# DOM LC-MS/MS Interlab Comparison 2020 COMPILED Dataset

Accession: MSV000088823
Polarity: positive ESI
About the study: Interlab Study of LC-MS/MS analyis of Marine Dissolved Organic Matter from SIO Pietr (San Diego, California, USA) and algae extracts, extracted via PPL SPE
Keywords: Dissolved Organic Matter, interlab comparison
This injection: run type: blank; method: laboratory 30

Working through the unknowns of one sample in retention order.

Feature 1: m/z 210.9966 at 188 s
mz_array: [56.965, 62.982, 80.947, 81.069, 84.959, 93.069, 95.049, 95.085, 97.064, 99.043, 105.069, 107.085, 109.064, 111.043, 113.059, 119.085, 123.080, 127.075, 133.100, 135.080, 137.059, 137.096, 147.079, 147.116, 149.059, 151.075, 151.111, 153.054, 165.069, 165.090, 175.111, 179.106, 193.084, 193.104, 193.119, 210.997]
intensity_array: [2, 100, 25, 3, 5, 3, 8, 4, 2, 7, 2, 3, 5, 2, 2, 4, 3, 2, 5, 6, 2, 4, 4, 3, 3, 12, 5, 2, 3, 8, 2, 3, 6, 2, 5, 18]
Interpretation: No formula scored well. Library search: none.

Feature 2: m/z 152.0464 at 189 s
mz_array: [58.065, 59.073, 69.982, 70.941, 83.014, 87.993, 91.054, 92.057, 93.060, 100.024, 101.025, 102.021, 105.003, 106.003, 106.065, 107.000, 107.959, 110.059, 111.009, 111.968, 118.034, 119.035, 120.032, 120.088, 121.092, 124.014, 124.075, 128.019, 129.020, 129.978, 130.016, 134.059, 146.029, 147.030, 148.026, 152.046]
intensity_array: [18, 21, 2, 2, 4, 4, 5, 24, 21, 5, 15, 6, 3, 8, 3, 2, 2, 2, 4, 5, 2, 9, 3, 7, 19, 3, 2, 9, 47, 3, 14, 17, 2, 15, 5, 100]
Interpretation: Small ions: 91.054 C7H7+, 58.065 C3H8N+. No formula scored well. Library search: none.

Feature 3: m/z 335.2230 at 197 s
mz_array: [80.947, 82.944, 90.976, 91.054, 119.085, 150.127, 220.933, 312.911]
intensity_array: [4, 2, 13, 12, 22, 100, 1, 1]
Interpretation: Small ions: 150.127 C10H16N+, 119.085 C9H11+, 91.054 C7H7+. Candidate ion formulas, none certain: C20H32ClN2+ (score 0.46, explains 67%). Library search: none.

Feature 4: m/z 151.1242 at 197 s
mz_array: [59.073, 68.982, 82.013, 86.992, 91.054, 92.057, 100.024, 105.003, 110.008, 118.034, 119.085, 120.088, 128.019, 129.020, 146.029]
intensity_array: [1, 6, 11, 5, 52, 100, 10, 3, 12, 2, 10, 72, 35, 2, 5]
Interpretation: Small ions: 119.085 C9H11+, 91.054 C7H7+. Commonly read as 91.054 (benzyl or tropylium), though other structures fit. No formula scored well. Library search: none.

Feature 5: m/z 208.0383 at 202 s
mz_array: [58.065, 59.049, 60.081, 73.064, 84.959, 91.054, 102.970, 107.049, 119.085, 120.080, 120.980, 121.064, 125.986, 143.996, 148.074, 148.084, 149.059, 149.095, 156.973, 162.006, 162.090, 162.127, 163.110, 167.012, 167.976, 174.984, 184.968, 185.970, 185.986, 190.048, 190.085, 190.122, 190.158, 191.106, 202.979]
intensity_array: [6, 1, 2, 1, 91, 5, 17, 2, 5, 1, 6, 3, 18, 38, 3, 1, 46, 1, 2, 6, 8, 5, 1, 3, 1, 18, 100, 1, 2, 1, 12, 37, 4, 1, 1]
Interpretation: Probably not a sample metabolite as such: calcium adduct ion, CaC7H10N3O2+. (p = 0.66)

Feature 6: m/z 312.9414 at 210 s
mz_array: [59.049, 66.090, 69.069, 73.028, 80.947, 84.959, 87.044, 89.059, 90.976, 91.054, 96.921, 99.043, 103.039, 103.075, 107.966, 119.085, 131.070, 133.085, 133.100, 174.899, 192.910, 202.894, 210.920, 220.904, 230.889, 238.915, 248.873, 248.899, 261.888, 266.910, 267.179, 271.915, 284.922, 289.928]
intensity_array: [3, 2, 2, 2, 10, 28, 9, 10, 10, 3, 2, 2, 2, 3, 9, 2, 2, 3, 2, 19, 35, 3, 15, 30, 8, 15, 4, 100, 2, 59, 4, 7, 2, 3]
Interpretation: Reads as inorganic or metal-containing ion. (p = 0.80)

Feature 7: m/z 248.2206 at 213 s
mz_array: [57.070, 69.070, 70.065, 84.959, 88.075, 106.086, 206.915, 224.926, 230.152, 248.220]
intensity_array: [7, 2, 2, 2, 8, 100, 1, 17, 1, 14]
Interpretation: C13H30NO3+; most likely C13H29NO3 as [M+H]+. No structure assigned. (p = 0.81).
Fragment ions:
- 57.070 C4H9+
- 88.075 C4H10NO+
- 106.086 C4H12NO2+
- 248.220 C13H30NO3+ precursor

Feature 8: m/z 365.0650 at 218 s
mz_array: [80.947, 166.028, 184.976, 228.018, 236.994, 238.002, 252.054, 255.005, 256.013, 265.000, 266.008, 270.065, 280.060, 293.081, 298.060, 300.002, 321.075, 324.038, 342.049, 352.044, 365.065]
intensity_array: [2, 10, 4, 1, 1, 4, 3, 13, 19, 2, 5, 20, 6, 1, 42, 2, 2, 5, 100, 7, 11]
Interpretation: Probably not a sample metabolite as such: iron adduct ion, FeC14H19N3O5+. (p = 0.50)
